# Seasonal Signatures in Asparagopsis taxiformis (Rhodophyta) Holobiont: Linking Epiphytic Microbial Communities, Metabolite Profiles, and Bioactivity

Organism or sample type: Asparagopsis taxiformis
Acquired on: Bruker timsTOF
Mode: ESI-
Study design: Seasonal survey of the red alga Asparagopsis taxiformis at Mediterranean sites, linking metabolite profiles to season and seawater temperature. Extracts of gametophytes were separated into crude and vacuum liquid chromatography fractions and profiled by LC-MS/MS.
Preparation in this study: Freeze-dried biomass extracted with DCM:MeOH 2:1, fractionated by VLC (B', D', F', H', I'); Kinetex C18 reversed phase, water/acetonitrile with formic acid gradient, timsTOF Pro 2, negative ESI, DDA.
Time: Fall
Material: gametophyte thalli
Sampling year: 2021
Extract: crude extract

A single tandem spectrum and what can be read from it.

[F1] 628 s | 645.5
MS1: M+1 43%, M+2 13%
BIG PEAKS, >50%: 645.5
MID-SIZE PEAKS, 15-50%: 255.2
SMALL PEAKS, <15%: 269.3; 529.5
Best ion formula, uncertain: C36H69O7S-. This scan alone may not settle the call.
